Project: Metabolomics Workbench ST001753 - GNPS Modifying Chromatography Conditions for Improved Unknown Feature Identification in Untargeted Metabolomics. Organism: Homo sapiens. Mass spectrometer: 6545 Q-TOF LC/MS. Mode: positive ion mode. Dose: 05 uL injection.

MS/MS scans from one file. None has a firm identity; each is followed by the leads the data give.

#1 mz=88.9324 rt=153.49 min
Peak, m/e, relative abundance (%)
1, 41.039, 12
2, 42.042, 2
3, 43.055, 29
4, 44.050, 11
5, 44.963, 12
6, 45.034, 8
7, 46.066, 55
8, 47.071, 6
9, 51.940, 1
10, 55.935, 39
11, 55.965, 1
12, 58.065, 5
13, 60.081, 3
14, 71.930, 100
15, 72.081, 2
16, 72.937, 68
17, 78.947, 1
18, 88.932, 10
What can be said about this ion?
Reads as iron adduct ion (FeHO2+).

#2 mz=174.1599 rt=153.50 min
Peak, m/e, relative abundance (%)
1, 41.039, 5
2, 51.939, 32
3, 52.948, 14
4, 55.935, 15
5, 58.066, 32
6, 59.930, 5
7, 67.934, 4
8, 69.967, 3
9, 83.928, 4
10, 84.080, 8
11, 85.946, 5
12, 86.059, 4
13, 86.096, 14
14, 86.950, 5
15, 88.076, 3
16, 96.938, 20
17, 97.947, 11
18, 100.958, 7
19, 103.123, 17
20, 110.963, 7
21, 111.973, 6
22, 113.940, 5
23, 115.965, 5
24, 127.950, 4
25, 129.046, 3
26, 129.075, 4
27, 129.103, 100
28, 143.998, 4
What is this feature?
C8H20N3O+; most likely C8H19N3O as [M+H]+. No structure assigned.
Possible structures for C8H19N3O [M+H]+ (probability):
  0.15 3-amino-N-(5-aminopentyl)propanamide, NCCCCCNC(=O)CCN
  0.08 1-[3-(dimethylamino)propyl]-3-ethylurea, CCNC(=O)NCCCN(C)C
  0.77 not listed
Annotated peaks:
  41.039: C3H5+
  84.080: C5H10N+ (C3H10N2O lost)
  86.096: C5H12N+ (C3H8N2O lost)
  103.123: C5H15N2+ (C3H5NO lost)
  129.103: C6H13N2O+ (C2H7N lost)

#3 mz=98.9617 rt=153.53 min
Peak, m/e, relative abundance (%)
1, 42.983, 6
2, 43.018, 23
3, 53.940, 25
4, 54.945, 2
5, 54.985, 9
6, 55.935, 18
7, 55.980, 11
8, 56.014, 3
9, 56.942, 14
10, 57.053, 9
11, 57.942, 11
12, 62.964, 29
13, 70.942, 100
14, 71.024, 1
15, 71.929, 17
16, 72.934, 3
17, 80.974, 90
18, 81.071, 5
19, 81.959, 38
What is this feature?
Likely inorganic or metal-containing ion.

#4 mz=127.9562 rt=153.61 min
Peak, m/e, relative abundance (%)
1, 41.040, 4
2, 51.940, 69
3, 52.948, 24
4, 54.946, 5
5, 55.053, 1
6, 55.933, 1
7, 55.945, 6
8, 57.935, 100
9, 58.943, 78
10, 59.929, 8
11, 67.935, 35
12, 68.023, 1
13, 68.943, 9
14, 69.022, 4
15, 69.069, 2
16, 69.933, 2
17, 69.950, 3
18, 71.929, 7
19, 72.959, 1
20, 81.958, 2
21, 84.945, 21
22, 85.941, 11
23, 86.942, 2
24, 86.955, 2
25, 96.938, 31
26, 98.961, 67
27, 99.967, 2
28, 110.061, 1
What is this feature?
Likely inorganic or metal-containing ion.

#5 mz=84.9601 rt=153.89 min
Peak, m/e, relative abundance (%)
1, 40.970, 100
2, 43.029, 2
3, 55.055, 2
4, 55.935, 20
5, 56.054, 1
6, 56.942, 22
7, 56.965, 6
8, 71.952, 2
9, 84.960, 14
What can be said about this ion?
Likely inorganic or metal-containing ion.

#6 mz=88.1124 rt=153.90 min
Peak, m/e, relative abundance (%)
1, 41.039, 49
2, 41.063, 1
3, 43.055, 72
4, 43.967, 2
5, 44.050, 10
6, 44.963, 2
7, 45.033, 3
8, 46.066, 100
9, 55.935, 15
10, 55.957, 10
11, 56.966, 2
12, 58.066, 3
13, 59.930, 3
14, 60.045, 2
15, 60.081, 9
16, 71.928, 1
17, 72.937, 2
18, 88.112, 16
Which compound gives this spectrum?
C5H14N+; most likely C5H13N as [M+H]+. No structure assigned.
Possible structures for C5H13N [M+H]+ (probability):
  0.16 N-ethylpropan-1-amine, CCCNCC
  0.08 N,N-dimethylpropan-1-amine, CCCN(C)C
  0.04 N-ethylpropan-2-amine, CCNC(C)C
  0.03 methanidyl-methyl-propan-2-ylazanium, [CH2-][NH+](C)C(C)C
  0.69 not listed
Annotated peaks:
  41.039: C3H5+ (C2H9N lost)
  43.055: C3H7+ (C2H7N lost)
  44.050: C2H6N+ (C3H8 lost)
  46.066: C2H8N+ (C3H6 lost)
  60.081: C3H10N+ (C2H4 lost)
  88.112: C5H14N+ (precursor)

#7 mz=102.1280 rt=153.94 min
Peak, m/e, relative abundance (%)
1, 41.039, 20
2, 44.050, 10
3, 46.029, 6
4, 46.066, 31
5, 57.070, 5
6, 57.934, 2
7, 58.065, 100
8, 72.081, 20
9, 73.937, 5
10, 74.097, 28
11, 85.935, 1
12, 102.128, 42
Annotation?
[M+H]+ of C6H15N, probably Triethylamine, CCN(CC)CC. Class: Organonitrogen compounds.
Possible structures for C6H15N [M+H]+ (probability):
  0.80 Triethylamine, CCN(CC)CC
  0.20 not listed
Annotated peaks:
  41.039: C3H5+ (C3H11N lost)
  44.050: C2H6N+ (C4H10 lost)
  46.066: C2H8N+ (C4H8 lost)
  57.070: C4H9+ (C2H7N lost)
  58.065: C3H8N+ (C3H8 lost)
  72.081: C4H10N+ (C2H6 lost)
  74.097: C4H12N+ (C2H4 lost)
  102.128: C6H16N+ (precursor)

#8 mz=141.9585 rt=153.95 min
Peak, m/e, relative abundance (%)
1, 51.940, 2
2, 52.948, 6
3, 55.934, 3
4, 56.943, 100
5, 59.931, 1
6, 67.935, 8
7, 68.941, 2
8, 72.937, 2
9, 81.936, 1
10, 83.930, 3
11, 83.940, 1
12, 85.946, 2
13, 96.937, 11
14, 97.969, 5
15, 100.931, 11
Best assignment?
Likely inorganic or metal-containing ion.

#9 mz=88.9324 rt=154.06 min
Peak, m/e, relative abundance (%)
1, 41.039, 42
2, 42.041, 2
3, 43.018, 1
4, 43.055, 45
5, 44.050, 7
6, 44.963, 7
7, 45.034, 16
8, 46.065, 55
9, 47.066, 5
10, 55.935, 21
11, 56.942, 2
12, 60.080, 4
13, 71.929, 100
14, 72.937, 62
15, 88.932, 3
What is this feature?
Reads as iron adduct ion (FeHO2+).

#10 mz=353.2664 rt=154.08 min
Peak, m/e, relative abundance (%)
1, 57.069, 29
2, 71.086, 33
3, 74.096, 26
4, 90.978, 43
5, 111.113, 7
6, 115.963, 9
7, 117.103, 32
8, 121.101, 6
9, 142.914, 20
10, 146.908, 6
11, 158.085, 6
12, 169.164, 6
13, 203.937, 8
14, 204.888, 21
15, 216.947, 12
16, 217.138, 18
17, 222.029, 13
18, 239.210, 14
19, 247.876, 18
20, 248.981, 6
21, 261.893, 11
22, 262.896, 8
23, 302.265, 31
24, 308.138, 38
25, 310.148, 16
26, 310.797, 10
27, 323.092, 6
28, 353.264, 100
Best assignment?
Small ions: 121.101 C9H13+, 71.086 C5H11+. No formula scored well. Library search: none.

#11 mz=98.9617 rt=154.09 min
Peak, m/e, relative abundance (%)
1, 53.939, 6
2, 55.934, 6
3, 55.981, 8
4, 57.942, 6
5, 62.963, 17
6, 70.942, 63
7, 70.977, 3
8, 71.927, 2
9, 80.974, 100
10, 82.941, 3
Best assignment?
Likely inorganic or metal-containing ion.

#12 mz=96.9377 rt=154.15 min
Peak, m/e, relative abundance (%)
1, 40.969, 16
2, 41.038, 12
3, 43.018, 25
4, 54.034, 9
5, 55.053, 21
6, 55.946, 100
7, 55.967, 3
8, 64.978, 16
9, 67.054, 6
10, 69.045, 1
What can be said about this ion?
Likely inorganic or metal-containing ion. A better scan would help confirm this.

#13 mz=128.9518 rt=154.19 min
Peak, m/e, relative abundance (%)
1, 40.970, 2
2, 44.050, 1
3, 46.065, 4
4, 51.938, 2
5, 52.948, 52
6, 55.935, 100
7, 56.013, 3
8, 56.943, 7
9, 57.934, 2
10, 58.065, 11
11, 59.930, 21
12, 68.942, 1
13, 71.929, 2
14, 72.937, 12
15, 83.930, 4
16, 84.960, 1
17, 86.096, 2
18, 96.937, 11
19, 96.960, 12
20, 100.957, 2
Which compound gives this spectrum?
Likely inorganic or metal-containing ion.

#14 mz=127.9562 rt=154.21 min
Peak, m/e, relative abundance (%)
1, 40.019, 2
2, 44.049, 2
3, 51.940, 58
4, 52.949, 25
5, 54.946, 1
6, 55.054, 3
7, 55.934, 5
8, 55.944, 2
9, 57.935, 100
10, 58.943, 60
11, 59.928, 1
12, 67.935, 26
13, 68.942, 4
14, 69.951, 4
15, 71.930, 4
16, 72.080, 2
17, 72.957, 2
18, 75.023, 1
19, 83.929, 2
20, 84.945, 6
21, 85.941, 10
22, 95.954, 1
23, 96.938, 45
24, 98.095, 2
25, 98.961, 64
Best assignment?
Likely inorganic or metal-containing ion.

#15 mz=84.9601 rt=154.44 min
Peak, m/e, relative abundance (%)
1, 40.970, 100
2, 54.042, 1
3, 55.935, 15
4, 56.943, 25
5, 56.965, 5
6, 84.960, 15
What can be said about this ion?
Likely inorganic or metal-containing ion.

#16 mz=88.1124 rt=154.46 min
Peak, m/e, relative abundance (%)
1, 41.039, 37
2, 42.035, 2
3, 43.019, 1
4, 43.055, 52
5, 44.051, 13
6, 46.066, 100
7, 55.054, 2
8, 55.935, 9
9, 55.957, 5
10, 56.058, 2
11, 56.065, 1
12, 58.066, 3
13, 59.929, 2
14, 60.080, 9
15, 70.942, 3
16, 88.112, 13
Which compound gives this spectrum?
C5H14N+; most likely C5H13N as [M+H]+. No structure assigned.
Possible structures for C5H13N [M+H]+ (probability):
  0.16 N-ethylpropan-1-amine, CCCNCC
  0.08 N,N-dimethylpropan-1-amine, CCCN(C)C
  0.04 N-ethylpropan-2-amine, CCNC(C)C
  0.03 methanidyl-methyl-propan-2-ylazanium, [CH2-][NH+](C)C(C)C
  0.69 not listed
Annotated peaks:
  41.039: C3H5+ (C2H9N lost)
  43.055: C3H7+ (C2H7N lost)
  46.066: C2H8N+ (C3H6 lost)
  60.080: C3H10N+ (C2H4 lost)
  88.112: C5H14N+ (precursor)

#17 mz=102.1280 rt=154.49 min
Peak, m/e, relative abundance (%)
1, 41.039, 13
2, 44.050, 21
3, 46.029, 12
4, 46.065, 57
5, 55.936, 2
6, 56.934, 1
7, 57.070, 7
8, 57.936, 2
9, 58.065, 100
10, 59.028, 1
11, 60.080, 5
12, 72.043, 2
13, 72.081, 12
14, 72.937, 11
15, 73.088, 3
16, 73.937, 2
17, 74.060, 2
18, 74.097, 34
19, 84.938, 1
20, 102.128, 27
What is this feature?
[M+H]+ of C6H15N, probably Triethylamine, CCN(CC)CC.
Possible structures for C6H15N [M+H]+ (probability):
  0.80 Triethylamine, CCN(CC)CC
  0.20 not listed
Annotated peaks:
  41.039: C3H5+ (C3H11N lost)
  44.050: C2H6N+ (C4H10 lost)
  46.065: C2H8N+ (C4H8 lost)
  57.070: C4H9+ (C2H7N lost)
  58.065: C3H8N+ (C3H8 lost)
  60.080: C3H10N+ (C3H6 lost)
  72.081: C4H10N+ (C2H6 lost)
  74.097: C4H12N+ (C2H4 lost)
  102.128: C6H16N+ (precursor)

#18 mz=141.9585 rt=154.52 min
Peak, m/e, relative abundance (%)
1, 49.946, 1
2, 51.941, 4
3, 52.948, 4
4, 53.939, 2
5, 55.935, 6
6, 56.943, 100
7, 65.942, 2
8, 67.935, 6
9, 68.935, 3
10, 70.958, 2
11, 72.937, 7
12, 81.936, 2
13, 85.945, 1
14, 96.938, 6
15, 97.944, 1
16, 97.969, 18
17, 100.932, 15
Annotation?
Likely inorganic or metal-containing ion.

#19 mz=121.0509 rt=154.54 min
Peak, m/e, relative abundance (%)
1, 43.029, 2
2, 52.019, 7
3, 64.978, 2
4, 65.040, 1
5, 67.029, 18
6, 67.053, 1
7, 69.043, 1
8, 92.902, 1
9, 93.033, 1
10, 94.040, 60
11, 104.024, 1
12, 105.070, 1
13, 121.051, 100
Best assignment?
[M+H]+ of C5H4N4, probably Purine, c1ncc2nc[nH]c2n1.
Possible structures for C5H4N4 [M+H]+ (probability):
  0.85 Purine, c1ncc2nc[nH]c2n1
  0.15 not listed
Annotated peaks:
  52.019: C3H2N+ (C2H3N3 lost)
  67.029: C3H3N2+ (C2H2N2 lost)
  94.040: C4H4N3+ (HCN lost)
  121.051: C5H5N4+ (precursor)
